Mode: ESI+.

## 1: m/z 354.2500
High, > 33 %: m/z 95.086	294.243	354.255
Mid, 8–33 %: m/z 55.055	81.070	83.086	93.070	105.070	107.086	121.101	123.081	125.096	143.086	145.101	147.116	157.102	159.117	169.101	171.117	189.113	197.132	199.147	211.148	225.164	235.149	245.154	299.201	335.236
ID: Ion formula probably C24H33O2+. What was isolated is the M+1 isotope of that ion. Confidence 0.83. tR 4.2 min.

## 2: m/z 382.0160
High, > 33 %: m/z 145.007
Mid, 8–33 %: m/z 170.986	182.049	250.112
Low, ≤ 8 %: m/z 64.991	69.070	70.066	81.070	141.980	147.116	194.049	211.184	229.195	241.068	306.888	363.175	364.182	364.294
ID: [M+H]+ of C14H11N3O6S2, probably 5'-Carboxy meloxicam, CN1C(C(=O)Nc2ncc(C(=O)O)s2)=C(O)c2ccccc2S1(=O)=O. Confidence 0.79. tR 4.2 min.
Peak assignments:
- 170.986 C5H3N2O3S+ (piece *C(=O)Nc1ncc(C(=O)O)s1)
- 145.007 C4H5N2O2S+ (piece *Nc1ncc(C(=O)O)s1)
Candidates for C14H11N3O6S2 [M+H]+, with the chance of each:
- 0.79 5'-Carboxy meloxicam, CN1C(C(=O)Nc2ncc(C(=O)O)s2)=C(O)c2ccccc2S1(=O)=O
- 0.21 none of these

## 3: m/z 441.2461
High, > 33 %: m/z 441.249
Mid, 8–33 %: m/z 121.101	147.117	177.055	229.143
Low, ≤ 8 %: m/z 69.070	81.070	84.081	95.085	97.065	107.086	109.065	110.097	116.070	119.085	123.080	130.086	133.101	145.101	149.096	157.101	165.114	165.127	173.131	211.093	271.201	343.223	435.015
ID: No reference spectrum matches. No confident formula. Fragments with one fitting formula: 165.114 C8H13N4+, 157.101 C12H13+, 149.096 C10H13O+, 147.117 C11H15+, 145.101 C11H13+, 133.101 C10H13+, 123.080 C8H11O+, 121.101 C9H13+, 119.085 C9H11+, 110.097 C7H12N+, 109.065 C7H9O+, 107.086 C8H11+, 97.065 C6H9O+, 95.085 C7H11+, 84.081 C5H10N+, 81.070 C6H9+, 69.070 C5H9+. tR 4.2 min.

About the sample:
Species: Mus musculus
Acquired on: Q Exactive
Treatment: BBS (control)
Method: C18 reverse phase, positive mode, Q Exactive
Sleep: ad libitum
Material: stool
Latitude and longitude as deposited: 42.06 N, 87.67 W
Strain: C57BL/6N
Extract: methanol-water (1:1)
Time: surgery
Project: ONR Primary - Stool
